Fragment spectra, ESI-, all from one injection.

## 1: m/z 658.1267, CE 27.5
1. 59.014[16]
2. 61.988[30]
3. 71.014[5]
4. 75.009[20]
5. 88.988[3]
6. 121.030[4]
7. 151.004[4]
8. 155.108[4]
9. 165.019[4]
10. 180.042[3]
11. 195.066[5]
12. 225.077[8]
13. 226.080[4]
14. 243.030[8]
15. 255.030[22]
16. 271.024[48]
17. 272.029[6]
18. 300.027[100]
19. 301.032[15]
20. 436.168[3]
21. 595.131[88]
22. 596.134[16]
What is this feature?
Fragments with one fitting formula: 75.009 C2H3O3-, 59.014 C2H3O2-.

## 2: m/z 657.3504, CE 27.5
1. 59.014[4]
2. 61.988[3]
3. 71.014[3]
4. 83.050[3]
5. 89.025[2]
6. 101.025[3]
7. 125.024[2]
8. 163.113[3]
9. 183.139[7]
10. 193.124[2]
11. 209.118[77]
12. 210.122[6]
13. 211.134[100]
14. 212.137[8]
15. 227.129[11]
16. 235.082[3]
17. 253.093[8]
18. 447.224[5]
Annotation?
C33H53O13-; most likely C33H54O13 as [M-H]-. No structure assigned.
Assigned peaks: 59.014 C2H3O2-; 183.139 C11H19O2-; 209.118 C12H17O3-; 211.134 C12H19O3-; 227.129 C12H19O4-; 253.093 C9H17O8-; 447.224 C21H35O10-

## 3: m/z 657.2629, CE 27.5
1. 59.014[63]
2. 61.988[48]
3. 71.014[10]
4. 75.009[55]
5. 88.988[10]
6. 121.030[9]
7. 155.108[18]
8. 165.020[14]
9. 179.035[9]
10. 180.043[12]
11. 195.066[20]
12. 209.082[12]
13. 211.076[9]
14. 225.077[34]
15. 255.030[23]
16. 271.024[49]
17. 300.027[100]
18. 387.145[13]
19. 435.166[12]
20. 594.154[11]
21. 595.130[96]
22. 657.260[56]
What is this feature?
Fragments with one fitting formula: 155.108 C9H15O2-, 75.009 C2H3O3-, 71.014 C3H3O2-, 59.014 C2H3O2-.

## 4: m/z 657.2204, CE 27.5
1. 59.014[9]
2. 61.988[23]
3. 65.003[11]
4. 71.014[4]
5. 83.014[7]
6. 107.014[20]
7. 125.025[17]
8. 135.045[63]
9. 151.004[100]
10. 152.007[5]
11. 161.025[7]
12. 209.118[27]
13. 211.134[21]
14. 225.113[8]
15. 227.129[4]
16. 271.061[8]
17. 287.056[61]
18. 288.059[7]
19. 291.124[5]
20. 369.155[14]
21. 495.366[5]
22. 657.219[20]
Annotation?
Fragments with one fitting formula: 125.025 C6H5O3-, 83.014 C4H3O2-, 59.014 C2H3O2-.

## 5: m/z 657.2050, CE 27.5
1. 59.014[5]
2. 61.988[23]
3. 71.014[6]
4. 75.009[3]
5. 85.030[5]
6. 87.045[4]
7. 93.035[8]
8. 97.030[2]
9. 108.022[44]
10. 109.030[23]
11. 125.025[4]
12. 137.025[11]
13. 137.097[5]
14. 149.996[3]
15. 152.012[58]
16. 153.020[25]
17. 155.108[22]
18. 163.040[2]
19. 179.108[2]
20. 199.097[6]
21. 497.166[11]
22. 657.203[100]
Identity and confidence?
Fragments with one fitting formula: 155.108 C9H15O2-, 137.097 C9H13O-, 125.025 C6H5O3-, 109.030 C6H5O2-, 93.035 C6H5O-, 87.045 C4H7O2-, 85.030 C4H5O2-, 75.009 C2H3O3-, 71.014 C3H3O2-, 59.014 C2H3O2-.

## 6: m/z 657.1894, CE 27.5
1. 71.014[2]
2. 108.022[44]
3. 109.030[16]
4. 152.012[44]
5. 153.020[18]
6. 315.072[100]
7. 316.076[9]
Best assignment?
Fragments with one fitting formula: 109.030 C6H5O2-. Candidate ion formulas, none certain: C36H34O10P-, score 0.28; C25H37O20-, score 0.19.

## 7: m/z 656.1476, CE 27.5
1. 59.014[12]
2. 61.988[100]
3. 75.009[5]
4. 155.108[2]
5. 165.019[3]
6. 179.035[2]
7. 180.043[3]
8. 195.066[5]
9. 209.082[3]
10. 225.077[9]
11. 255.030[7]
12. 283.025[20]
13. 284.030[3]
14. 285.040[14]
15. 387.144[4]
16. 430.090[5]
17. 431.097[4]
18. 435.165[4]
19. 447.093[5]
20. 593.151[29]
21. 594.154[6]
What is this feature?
Candidate ion formulas, none certain: C27H30NO18-, score 0.51. Under C27H30NO18-: fragment formulas: 447.093 C21H19O11-, 435.165 C22H27O9-, 431.097 C21H19O10-, 285.040 C15H9O6-, 225.077 C11H13O5-, 195.066 C10H11O4-, 75.009 C2H3O3-, 59.014 C2H3O2-.

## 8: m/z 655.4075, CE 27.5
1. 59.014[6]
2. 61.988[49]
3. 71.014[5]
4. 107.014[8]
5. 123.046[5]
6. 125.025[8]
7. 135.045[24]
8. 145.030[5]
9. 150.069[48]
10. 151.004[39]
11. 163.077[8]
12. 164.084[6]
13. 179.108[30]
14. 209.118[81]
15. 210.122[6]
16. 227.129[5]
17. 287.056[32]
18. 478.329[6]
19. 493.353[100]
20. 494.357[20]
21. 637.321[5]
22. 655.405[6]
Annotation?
Fragments with one fitting formula: 125.025 C6H5O3-, 71.014 C3H3O2-, 59.014 C2H3O2-.

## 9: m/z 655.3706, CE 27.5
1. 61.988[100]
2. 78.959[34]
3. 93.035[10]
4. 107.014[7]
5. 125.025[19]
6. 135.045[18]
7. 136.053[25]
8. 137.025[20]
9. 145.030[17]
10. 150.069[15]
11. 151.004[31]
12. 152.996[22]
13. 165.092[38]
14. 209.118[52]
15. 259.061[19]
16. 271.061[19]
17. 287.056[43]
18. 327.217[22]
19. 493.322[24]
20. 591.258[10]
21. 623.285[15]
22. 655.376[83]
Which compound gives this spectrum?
Fragments with one fitting formula: 125.025 C6H5O3-, 93.035 C6H5O-.

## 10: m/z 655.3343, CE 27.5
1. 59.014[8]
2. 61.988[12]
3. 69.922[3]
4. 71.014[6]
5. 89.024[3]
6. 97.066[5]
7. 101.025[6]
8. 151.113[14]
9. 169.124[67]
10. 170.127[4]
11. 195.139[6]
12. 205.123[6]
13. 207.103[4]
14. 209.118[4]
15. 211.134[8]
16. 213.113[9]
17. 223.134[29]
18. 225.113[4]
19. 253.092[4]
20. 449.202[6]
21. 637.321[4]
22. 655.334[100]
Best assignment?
Ion formula probably C33H51O13-.
Assigned peaks: 59.014 C2H3O2-; 71.014 C3H3O2-; 89.024 C3H5O3-; 97.066 C6H9O-; 101.025 C4H5O3-; 151.113 C10H15O-; 169.124 C10H17O2-; 195.139 C12H19O2-; 205.123 C13H17O2-; 207.103 C12H15O3-; 209.118 C12H17O3-; 211.134 C12H19O3-; 213.113 C11H17O4-; 223.134 C13H19O3-; 225.113 C12H17O4-; 253.092 C9H17O8-; 449.202 C20H33O11-; 637.321 C33H49O12- (H2O lost); 655.334 precursor

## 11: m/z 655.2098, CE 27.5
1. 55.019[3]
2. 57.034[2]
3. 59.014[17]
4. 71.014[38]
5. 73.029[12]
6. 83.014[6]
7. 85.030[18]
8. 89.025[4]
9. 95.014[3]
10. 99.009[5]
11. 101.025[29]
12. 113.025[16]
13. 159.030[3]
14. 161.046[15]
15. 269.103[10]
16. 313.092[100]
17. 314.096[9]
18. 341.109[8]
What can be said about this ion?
Ion formula probably C26H39O19-.
Assigned peaks: 59.014 C2H3O2-; 71.014 C3H3O2-; 73.029 C3H5O2-; 83.014 C4H3O2-; 85.030 C4H5O2-; 89.025 C3H5O3-; 99.009 C4H3O3-; 101.025 C4H5O3-; 113.025 C5H5O3-; 161.046 C6H9O5-; 269.103 C13H17O6-; 313.092 C14H17O8-; 341.109 C12H21O11-

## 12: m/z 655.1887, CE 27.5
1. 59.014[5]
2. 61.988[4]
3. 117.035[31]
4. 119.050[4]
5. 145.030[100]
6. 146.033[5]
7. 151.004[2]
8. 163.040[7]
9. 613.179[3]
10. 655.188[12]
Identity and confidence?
Tentatively CC(=O)OCC1OC(CO)(OC2OC(COC(C)=O)C(OC(C)=O)C(OC(C)=O)C2O)C(OC(=O)C=Cc2ccc(O)cc2)C1O or a related isomer (C29H36O17, [M-H]-). Likely class: Carboxylic acids and derivatives.
Assigned peaks: 59.014 C2H3O2-; 117.035 C8H5O-; 119.050 C8H7O-; 145.030 C9H5O2-; 163.040 C9H7O3-; 655.188 precursor

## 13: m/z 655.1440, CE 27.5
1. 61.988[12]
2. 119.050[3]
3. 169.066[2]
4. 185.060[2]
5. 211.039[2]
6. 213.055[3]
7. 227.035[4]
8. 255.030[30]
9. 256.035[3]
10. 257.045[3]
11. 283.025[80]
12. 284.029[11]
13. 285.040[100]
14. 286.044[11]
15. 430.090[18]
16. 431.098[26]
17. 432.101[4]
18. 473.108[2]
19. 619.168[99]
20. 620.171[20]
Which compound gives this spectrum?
Ion formula probably C29H32ClO15-.
Assigned peaks: 227.035 C13H7O4-; 285.040 C15H9O6-; 619.168 C29H31O15- (HCl lost)

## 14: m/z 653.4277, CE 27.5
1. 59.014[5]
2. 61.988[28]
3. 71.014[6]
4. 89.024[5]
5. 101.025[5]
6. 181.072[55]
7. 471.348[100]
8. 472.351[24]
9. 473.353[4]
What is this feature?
Fragments with one fitting formula: 89.024 C3H5O3-, 71.014 C3H3O2-. Candidate ion formulas, none certain: C35H62N2O7P-, score 0.44; C37H57N4O6-, score 0.11.

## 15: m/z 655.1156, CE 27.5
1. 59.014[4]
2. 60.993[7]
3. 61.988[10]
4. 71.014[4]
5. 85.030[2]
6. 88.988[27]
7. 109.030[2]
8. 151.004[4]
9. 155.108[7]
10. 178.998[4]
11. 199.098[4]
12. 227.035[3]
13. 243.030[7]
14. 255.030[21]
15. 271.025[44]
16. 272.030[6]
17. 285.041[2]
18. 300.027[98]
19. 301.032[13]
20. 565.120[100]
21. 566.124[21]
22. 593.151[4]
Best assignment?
C27H27O19-; most likely C26H26O17 as [M+HCOO]-. No structure assigned.
Assigned peaks: 59.014 C2H3O2-; 60.993 CHO3-; 88.988 C2HO4-; 155.108 C9H15O2-; 199.098 C10H15O4-; 243.030 C13H7O5-; 300.027 C15H8O7-•; 565.120 C25H25O15- (C2H2O4 lost)

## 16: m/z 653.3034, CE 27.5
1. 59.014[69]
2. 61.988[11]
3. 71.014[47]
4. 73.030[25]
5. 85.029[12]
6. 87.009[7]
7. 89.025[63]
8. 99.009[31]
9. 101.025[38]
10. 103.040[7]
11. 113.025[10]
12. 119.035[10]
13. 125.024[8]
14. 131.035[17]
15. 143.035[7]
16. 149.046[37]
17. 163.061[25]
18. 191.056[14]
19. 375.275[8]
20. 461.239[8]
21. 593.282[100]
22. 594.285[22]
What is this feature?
Ion formula probably C29H49O16-.
Assigned peaks: 59.014 C2H3O2-; 71.014 C3H3O2-; 73.030 C3H5O2-; 85.029 C4H5O2-; 87.009 C3H3O3-; 89.025 C3H5O3-; 99.009 C4H3O3-; 101.025 C4H5O3-; 103.040 C4H7O3-; 113.025 C5H5O3-; 119.035 C4H7O4-; 125.024 C6H5O3-; 131.035 C5H7O4-; 143.035 C6H7O4-; 149.046 C5H9O5-; 163.061 C6H11O5-; 191.056 C7H11O6-; 375.275 C20H39O6-; 461.239 C22H37O10-; 593.282 C27H45O14- (C2H4O2 lost)

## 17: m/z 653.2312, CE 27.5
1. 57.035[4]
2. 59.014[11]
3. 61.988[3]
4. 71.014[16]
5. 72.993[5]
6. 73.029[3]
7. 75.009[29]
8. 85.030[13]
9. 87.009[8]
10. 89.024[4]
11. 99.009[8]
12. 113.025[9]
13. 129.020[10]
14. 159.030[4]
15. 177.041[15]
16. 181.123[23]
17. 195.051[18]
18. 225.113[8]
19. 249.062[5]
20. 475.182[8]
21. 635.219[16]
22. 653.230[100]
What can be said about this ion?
Candidate ion formulas, none certain: C27H41O18-, score 0.76. Under C27H41O18-: main product ions: 635.219 C27H39O17-, 475.182 C21H31O12-, 249.062 C9H13O8-, 225.113 C12H17O4-, 195.051 C6H11O7-, 181.123 C11H17O2-, 177.041 C6H9O6-, 159.030 C6H7O5-, 129.020 C5H5O4-, 113.025 C5H5O3-, 99.009 C4H3O3-, 89.024 C3H5O3-, 87.009 C3H3O3-, 85.030 C4H5O2-, 75.009 C2H3O3-, 73.029 C3H5O2-, 72.993 C2HO3-, 71.014 C3H3O2-, 59.014 C2H3O2-, 57.035 C3H5O-.

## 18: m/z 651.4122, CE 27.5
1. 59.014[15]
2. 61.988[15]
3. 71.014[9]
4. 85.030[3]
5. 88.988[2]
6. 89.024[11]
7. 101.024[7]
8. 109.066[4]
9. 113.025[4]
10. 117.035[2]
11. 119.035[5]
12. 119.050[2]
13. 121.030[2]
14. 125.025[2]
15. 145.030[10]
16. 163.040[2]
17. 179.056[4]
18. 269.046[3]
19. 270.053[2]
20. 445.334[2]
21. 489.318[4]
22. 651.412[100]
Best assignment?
Ion formula probably C36H59O10-.
Assigned peaks: 59.014 C2H3O2-; 71.014 C3H3O2-; 85.030 C4H5O2-; 88.988 C2HO4-; 89.024 C3H5O3-; 101.024 C4H5O3-; 109.066 C7H9O-; 113.025 C5H5O3-; 117.035 C8H5O-; 119.035 C4H7O4-; 119.050 C8H7O-; 121.030 C7H5O2-; 125.025 C6H5O3-; 145.030 C9H5O2-; 163.040 C9H7O3-; 179.056 C6H11O6-; 269.046 C15H9O5-; 270.053 C15H10O5-•; 445.334 C28H45O4-; 651.412 precursor

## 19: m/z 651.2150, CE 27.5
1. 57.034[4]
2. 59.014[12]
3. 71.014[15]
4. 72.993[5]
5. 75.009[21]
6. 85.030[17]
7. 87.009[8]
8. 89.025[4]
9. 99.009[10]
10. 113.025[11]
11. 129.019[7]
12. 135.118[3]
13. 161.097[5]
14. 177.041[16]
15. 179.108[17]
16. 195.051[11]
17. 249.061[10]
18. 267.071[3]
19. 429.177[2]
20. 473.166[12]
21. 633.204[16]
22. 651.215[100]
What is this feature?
Ion formula probably C27H39O18-.
Assigned peaks: 57.034 C3H5O-; 59.014 C2H3O2-; 71.014 C3H3O2-; 72.993 C2HO3-; 75.009 C2H3O3-; 85.030 C4H5O2-; 87.009 C3H3O3-; 89.025 C3H5O3-; 99.009 C4H3O3-; 113.025 C5H5O3-; 129.019 C5H5O4-; 135.118 C10H15-; 161.097 C11H13O-; 177.041 C6H9O6-; 179.108 C11H15O2-; 195.051 C6H11O7-; 249.061 C9H13O8-; 429.177 C20H29O10-; 473.166 C21H29O12-; 633.204 C27H37O17- (H2O lost); 651.215 precursor

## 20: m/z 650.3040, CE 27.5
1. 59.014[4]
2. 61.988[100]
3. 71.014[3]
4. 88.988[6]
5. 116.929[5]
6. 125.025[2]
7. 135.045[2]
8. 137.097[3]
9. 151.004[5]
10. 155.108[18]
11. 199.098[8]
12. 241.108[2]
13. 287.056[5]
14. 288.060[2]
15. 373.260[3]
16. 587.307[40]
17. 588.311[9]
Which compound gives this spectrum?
Fragments with one fitting formula: 155.108 C9H15O2-. Candidate ion formulas, none certain: C29H48NO15-, score 0.30.

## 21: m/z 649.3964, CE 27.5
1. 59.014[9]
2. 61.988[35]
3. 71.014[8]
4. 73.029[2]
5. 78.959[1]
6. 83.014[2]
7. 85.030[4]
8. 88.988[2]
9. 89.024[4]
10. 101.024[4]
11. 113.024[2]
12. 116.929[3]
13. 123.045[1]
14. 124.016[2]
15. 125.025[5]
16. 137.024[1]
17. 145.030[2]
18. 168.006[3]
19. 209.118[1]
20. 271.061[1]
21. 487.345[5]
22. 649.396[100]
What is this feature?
Losses from the precursor: C6H10O5 to 487.345. Fragments with one fitting formula: 125.025 C6H5O3-, 101.024 C4H5O3-, 89.024 C3H5O3-, 85.030 C4H5O2-, 73.029 C3H5O2-, 71.014 C3H3O2-, 59.014 C2H3O2-. Candidate ion formulas, none certain: C37H53N4O6-, score 0.14.

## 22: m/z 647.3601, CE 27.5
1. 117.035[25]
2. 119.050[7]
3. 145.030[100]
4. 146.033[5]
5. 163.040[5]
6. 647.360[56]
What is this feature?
Ion formula probably C39H51O8-.
Assigned peaks: 117.035 C8H5O-; 119.050 C8H7O-; 145.030 C9H5O2-; 163.040 C9H7O3-; 647.360 precursor
